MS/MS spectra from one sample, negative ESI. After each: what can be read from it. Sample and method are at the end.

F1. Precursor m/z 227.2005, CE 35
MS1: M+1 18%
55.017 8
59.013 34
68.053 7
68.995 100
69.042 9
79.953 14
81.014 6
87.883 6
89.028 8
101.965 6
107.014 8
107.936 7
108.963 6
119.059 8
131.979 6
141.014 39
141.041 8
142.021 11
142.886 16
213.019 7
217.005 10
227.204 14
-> Small ions: 59.013 C2H3O2-. Formula: undetermined. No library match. Elutes at 2.1 min.

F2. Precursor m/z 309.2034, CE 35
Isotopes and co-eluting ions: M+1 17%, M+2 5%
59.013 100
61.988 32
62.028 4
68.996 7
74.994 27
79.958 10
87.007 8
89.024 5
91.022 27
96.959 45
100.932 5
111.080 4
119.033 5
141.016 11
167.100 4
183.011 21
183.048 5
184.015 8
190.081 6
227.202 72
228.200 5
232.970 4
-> Small ions: 89.024 C3H5O3-, 59.013 C2H3O2-. Formula: undetermined. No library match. Elutes at 2.1 min.

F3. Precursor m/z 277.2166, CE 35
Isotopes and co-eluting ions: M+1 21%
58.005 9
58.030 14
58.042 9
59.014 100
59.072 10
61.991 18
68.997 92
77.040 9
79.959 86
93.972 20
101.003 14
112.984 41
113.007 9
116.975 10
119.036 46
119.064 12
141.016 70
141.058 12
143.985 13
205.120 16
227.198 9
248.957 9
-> Small ions: 77.040 C6H5-, 59.014 C2H3O2-, 58.030 C2H4NO-. Formula: undetermined. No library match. Elutes at 2.2 min.

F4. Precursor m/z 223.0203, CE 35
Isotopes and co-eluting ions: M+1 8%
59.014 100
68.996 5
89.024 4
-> Tentative formulas, best first: C7H12O4PS-, score 0.13. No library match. Elutes at 2.3 min.

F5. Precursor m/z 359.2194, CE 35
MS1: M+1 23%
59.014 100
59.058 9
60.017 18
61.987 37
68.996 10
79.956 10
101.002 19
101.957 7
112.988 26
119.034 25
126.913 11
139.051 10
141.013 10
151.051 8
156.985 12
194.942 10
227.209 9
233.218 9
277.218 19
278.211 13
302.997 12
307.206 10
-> Small ions: 139.051 C6H7N2O2-, 59.014 C2H3O2-. Formula: undetermined. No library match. Elutes at 2.3 min.

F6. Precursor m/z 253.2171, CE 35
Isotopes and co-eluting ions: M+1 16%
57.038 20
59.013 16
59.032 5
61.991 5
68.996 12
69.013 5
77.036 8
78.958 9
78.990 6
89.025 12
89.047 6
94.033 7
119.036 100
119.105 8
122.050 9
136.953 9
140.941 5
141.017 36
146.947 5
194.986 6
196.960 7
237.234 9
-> Ion formula probably C16H29O2-. Much of the strong signal is not assigned to this ion. Elutes at 2.4 min.

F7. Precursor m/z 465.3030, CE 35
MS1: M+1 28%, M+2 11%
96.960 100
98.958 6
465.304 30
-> Ion formula probably C27H45O4S-. Estimated probability 0.51. Elutes at 2.4 min.
Annotated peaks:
  96.960 HO4S-
  465.304 precursor
Possible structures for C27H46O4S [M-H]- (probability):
  cholesterol sulfate, CC(C)CCCC(C)C1CCC2C3CC=C4CC(OS(=O)(=O)O)CCC4(C)C3CCC12C 0.38
  other 0.62

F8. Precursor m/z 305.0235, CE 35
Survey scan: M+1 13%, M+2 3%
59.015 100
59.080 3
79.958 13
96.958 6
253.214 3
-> Reads as salt cluster ion (C8H12O8Na3-). Estimated probability 0.97. Elutes at 2.6 min.

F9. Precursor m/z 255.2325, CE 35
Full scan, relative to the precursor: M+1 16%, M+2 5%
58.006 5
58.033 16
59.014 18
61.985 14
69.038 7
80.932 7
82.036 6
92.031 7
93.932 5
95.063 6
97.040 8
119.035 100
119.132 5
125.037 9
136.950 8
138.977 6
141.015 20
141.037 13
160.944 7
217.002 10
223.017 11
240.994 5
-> Ion formula probably C16H31O2-. Much of the strong signal is not assigned to this ion. Elutes at 2.7 min.

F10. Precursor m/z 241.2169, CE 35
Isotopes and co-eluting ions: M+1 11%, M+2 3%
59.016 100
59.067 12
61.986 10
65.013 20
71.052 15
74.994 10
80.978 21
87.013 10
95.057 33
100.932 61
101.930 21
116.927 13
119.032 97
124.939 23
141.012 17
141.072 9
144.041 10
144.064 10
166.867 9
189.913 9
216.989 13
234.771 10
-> Ion formula probably C15H29O2-. A better scan would help confirm this. Much of the strong signal is not assigned to this ion. Elutes at 2.7 min.

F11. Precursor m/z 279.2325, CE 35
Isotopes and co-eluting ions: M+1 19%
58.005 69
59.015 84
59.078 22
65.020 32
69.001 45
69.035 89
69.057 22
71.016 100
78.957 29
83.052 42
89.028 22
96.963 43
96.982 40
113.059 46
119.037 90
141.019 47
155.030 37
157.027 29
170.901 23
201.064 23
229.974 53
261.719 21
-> Ion formula probably C18H31O2-. Much of the strong signal is not assigned to this ion. Elutes at 2.8 min.

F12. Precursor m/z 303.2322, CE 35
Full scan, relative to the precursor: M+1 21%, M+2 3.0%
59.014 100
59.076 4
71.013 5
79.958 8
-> Tentative formulas, best first: C20H31O2-, score 0.76. The first would be C20H32O2 as [M-H]-. Under C20H31O2-: peaks explained: 71.013 C3H3O2-, 59.014 C2H3O2-. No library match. Elutes at 2.8 min.

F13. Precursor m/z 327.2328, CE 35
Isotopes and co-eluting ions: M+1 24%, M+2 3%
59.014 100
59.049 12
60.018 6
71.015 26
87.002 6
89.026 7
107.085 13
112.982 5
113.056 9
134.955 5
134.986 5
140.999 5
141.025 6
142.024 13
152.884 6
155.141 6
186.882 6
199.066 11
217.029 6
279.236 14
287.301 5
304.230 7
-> Ion formula probably C22H31O2-. Estimated probability 0.84. Elutes at 2.8 min.
Annotated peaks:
  59.014 C2H3O2-

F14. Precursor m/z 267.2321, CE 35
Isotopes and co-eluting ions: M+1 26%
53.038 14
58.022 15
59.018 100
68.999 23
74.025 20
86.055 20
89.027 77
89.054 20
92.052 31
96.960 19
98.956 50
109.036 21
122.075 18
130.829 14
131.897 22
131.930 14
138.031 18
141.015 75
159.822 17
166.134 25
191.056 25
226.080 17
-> Formula: undetermined. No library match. Elutes at 3.0 min.

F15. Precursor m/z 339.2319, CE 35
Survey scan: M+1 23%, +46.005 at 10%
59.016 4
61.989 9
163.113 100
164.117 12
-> [M-H]- of C23H32O2, probably 2,2`-Methylenebis(6-tert-butyl-p-cresol), Cc1cc(Cc2cc(C)cc(C(C)(C)C)c2O)c(O)c(C(C)(C)C)c1. Likely class: Benzene and substituted derivatives. Estimated probability 0.71. Elutes at 3.0 min.
Annotated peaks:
  163.113 C11H15O-
Possible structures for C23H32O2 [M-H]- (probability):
  2,2`-Methylenebis(6-tert-butyl-p-cresol), Cc1cc(Cc2cc(C)cc(C(C)(C)C)c2O)c(O)c(C(C)(C)C)c1 0.71
  Cc1cc(C(C)(C)C)cc(Cc2cc(C(C)(C)C)cc(C)c2O)c1O 0.03
  CCC(C)c1cc(C)cc(Cc2cc(C)cc(C(C)CC)c2O)c1O 0.03
  other 0.23

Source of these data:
Instrument: Agilent 6530 QTOF
Run details: method: lipidomics, negative mode, reversed phase C18, Agilent 6530 QTOF; run type: pooled QC; chromatography: Reversed phase; Agilent ZORBAX Eclipse Plus C18 (50 x 2.1mm,1.8um); sample source: Serum; material: Blood (serum)
Study: A multi-omic census reveals obesity-associated microRNA miR-let-7 as novel instigator of adipose mitochondrial dysfunction and of intergenerational metabolic decline.
